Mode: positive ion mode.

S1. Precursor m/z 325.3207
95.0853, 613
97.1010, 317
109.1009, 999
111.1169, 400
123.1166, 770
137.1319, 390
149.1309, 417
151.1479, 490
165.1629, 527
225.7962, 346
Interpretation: Best ion formula, uncertain: C20H41N2O+. (p = 0.74). Retention time: 1333 s.
Peak formulas, by exact mass: 95.0853 C7H11+ | 97.1010 C7H13+ | 109.1009 C8H13+ | 111.1169 C8H15+ | 123.1166 C9H15+ | 137.1319 C10H17+ loss of C10H24N2O | 151.1479 C11H19+ loss of C9H22N2O | 165.1629 C12H21+ loss of C8H20N2O

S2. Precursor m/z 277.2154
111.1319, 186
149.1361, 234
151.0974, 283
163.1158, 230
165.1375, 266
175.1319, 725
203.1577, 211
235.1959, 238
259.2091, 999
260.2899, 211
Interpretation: Composition C18H29O2+; not identified further. A better scan would help confirm this. Some main peaks are unassigned, so the spectrum may be mixed. Retention time: 1355 s.

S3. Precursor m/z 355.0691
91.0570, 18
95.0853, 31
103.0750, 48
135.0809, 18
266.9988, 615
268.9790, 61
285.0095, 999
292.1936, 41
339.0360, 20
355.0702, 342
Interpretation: Reads as siloxane background ion. (p = 0.95). Retention time: 1240 s.

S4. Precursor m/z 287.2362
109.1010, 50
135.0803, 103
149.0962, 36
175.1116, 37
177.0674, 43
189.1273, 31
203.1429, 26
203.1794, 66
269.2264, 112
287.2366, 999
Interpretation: Tentatively the lipid FA 20:4 (C20H32O2, [M+H-H2O]+). (p = 0.66). Retention time: 1316 s.
Peak formulas, by exact mass: 109.1010 C8H13+ loss of C12H18O | 135.0803 C9H11O+ loss of C11H20 | 149.0962 C10H13O+ loss of C10H18 | 175.1116 C12H15O+ loss of C8H16 | 189.1273 C13H17O+ loss of C7H14 | 203.1429 C14H19O+ loss of C6H12 | 203.1794 C15H23+ loss of C5H8O | 269.2264 C20H29+ loss of H2O | 287.2366 C20H31O+ (precursor)

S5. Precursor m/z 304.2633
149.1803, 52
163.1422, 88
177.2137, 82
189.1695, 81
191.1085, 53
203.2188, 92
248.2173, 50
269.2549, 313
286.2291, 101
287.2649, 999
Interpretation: Best ion formula, uncertain: C20H34NO+. Some main peaks are unassigned, so the spectrum may be mixed. Retention time: 1218 s.

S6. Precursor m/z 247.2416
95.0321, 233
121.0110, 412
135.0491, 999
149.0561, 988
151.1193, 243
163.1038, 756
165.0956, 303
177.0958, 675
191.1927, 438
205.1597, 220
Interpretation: Composition C18H31+; not identified further. A better scan would help confirm this. Some main peaks are unassigned, so the spectrum may be mixed. Retention time: 1456 s.

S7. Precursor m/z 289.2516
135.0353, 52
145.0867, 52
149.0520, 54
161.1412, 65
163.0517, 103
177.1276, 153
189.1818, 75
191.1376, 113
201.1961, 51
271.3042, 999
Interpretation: Composition C20H33O+; not identified further. A better scan would help confirm this. Some main peaks are unassigned, so the spectrum may be mixed. Retention time: 1402 s.

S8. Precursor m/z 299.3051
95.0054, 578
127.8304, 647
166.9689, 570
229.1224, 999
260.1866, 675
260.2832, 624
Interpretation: Best ion formula, uncertain: C18H39N2O+. A better scan would help confirm this. Retention time: 1245 s.

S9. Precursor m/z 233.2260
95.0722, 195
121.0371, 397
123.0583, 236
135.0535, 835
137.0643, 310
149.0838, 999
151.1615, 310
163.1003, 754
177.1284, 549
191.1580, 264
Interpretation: Composition C17H29+; not identified further. A better scan would help confirm this. Some main peaks are unassigned, so the spectrum may be mixed. Retention time: 1326 s.

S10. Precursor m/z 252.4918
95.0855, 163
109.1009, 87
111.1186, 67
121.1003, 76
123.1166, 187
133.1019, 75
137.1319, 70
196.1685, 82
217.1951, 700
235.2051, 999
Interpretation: No confident match or formula. Retention time: 1191 s.

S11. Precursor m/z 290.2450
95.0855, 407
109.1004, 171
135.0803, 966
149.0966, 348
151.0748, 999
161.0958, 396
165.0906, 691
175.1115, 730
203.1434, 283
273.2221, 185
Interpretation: By mass alone: 95.0855 C7H11+. Retention time: 1443 s.

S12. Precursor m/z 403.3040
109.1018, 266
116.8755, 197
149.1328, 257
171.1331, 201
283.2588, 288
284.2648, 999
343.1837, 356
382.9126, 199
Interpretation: Best ion formula, uncertain: C22H43O6+. A better scan would help confirm this. Retention time: 1315 s.

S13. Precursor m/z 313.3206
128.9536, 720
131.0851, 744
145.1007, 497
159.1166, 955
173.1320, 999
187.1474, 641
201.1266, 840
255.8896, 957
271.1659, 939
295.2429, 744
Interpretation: Best ion formula, uncertain: C19H41N2O+. A better scan would help confirm this. Retention time: 1331 s.

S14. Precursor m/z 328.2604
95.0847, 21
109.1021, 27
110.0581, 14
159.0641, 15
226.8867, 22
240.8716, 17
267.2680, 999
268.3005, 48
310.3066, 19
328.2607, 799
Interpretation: Tentatively the lipid FA 20:3 amide (C20H35NO, [M+Na]+). Another ion of the same compound would help confirm this. (p = 0.53). Retention time: 1400 s.

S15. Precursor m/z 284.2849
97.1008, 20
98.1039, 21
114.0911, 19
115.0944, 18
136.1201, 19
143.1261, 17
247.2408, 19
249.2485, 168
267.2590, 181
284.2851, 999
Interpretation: Precursor loses NH3 to 267.2590, H2O + NH3 to 249.2485. Retention time: 1457 s.

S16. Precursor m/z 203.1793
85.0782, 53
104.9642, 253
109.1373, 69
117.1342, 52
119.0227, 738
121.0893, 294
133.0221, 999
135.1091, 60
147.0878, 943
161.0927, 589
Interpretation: Composition C15H23+; not identified further. A better scan would help confirm this. Some main peaks are unassigned, so the spectrum may be mixed. Retention time: 1285 s.

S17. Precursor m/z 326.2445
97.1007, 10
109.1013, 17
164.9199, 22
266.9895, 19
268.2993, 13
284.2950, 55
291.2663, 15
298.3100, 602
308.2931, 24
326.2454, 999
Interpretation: Composition C20H33NNaO+; not identified further. Another ion of the same compound would help confirm this. Retention time: 1249 s.

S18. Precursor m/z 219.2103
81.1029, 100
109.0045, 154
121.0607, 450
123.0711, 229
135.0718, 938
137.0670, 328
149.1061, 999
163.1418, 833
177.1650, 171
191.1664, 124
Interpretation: Composition C16H27+; not identified further. A better scan would help confirm this. Some main peaks are unassigned, so the spectrum may be mixed. Retention time: 1240 s.

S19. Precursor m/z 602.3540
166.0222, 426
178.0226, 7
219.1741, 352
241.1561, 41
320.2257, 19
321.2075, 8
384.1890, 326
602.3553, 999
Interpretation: [M+Na]+ of C34H49N3O5, probably Cn1c(=O)n(Cc2cc(C(C)(C)C)c(O)c(C(C)(C)C)c2)c(=O)n(Cc2cc(C(C)(C)C)c(O)c(C(C)(C)C)c2)c1=O. Likely class: Benzene and substituted derivatives. (p = 0.77). Retention time: 1537 s.
Chance of each structure for C34H49N3O5 [M+Na]+: 0.77 Cn1c(=O)n(Cc2cc(C(C)(C)C)c(O)c(C(C)(C)C)c2)c(=O)n(Cc2cc(C(C)(C)C)c(O)c(C(C)(C)C)c2)c1=O | 0.23 none of these
Peak formulas, by exact mass: 166.0222 C4H5N3NaO3+ | 219.1741 C15H23O+ (piece *Cc1cc(C(C)(C)C)c(O)c(C(C)(C)C)c1) | 241.1561 C15H22NaO+ | 384.1890 C19H27N3NaO4+ | 602.3553 C34H49N3NaO5+ (precursor)

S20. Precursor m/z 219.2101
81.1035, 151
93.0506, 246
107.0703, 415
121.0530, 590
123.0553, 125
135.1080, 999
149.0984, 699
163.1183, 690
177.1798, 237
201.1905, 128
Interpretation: Composition C16H27+; not identified further. A better scan would help confirm this. Some main peaks are unassigned, so the spectrum may be mixed. Retention time: 1301 s.

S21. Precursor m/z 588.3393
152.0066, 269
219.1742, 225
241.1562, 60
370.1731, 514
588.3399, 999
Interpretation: [M+Na]+ of C33H47N3O5, probably CC(C)(C)c1cc(Cn2c(=O)[nH]c(=O)n(Cc3cc(C(C)(C)C)c(O)c(C(C)(C)C)c3)c2=O)cc(C(C)(C)C)c1O. Likely class: Benzene and substituted derivatives. (p = 0.75). Retention time: 1360 s.
Chance of each structure for C33H47N3O5 [M+Na]+: 0.75 CC(C)(C)c1cc(Cn2c(=O)[nH]c(=O)n(Cc3cc(C(C)(C)C)c(O)c(C(C)(C)C)c3)c2=O)cc(C(C)(C)C)c1O | 0.25 none of these
Peak formulas, by exact mass: 152.0066 C3H3N3NaO3+ | 219.1742 C15H23O+ (piece *Cc1cc(C(C)(C)C)c(O)c(C(C)(C)C)c1) | 241.1562 C15H22NaO+ | 370.1731 C18H25N3NaO4+ | 588.3399 C33H47N3NaO5+ (precursor)

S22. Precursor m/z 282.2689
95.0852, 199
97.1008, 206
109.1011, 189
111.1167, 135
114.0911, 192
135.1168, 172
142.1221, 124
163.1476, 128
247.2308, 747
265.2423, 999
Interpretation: Precursor loses NH3 to 265.2423. Retention time: 1312 s.

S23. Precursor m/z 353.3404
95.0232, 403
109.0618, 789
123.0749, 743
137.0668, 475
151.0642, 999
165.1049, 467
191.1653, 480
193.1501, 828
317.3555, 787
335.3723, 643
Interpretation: Composition C23H45O2+; not identified further. A better scan would help confirm this. Some main peaks are unassigned, so the spectrum may be mixed. Retention time: 1427 s.

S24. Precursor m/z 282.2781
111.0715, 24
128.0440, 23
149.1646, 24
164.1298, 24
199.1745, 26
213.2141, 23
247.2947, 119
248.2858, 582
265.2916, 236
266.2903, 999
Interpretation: Best ion formula, uncertain: C18H36NO+. A better scan would help confirm this. Some main peaks are unassigned, so the spectrum may be mixed. Retention time: 1482 s.

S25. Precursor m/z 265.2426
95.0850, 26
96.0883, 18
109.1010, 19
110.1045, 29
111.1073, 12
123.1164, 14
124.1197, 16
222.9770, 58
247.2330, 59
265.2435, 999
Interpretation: Precursor loses H2O to 247.2330. Retention time: 1277 s.

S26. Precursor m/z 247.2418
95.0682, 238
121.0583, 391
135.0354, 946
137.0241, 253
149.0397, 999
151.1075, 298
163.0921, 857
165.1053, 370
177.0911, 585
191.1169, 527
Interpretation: Composition C18H31+; not identified further. A better scan would help confirm this. Some main peaks are unassigned, so the spectrum may be mixed. Retention time: 1521 s.

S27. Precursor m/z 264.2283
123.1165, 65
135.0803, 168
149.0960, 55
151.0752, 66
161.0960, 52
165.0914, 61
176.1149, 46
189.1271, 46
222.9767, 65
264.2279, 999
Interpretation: Unassigned. Retention time: 1204 s.

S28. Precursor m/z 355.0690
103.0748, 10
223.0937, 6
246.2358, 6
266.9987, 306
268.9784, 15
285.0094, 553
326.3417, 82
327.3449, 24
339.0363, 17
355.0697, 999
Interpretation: Reads as siloxane background ion. (p = 0.95). Retention time: 1512 s.

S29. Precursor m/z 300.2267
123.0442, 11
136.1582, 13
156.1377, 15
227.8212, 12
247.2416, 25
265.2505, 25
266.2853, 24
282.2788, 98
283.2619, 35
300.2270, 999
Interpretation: Unassigned. Retention time: 1436 s.

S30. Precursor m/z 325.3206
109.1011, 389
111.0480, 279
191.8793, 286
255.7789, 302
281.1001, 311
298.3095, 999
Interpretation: Composition C20H41N2O+; not identified further. A better scan would help confirm this. (p = 0.93). Retention time: 1268 s.
Peak formulas, by exact mass: 109.1011 C8H13+ | 298.3095 C19H40NO+ loss of HCN

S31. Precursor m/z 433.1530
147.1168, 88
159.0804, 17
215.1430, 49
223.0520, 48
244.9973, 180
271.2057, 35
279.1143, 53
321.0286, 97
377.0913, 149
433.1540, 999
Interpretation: Formula candidates: C24H27NaO4P+, score 0.16. Precursor loses C4H8 to 377.0913. By mass alone: 147.1168 C11H15+. Retention time: 1231 s.

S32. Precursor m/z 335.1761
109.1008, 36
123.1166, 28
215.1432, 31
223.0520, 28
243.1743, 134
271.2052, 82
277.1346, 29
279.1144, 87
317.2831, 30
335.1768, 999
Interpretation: Formula candidates: C20H28ClO2+, score 0.22. Precursor loses C4H8 to 279.1144. By mass alone: 123.1166 C9H15+, 109.1008 C8H13+. Retention time: 1253 s.

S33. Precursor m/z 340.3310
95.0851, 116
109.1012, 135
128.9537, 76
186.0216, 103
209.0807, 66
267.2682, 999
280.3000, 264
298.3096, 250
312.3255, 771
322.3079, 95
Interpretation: Formula candidates: C20H42N3O+, score 0.68. The first would be C20H41N3O as [M+H]+. Assuming C20H42N3O+: main product ions: 298.3096 C19H40NO+, 280.3000 C19H38N+, 267.2682 C18H35O+, 109.1012 C8H13+, 95.0851 C7H11+. Retention time: 1465 s.

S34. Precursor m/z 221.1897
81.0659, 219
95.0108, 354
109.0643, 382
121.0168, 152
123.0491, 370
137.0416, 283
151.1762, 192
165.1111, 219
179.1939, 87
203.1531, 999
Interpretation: Best ion formula, uncertain: C15H25O+. Some main peaks are unassigned, so the spectrum may be mixed. Retention time: 1294 s.

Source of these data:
Species: Homo sapiens
MS platform: LTQ Orbitrap Velos
Preparation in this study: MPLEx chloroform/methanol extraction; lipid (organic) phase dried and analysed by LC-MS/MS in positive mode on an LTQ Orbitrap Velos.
Sample metadata: time: 18 hours; method: lipidomics, positive mode; treatment: MERS-CoV delta4b mutant infection; material: Calu-3 2B4 cells
Project: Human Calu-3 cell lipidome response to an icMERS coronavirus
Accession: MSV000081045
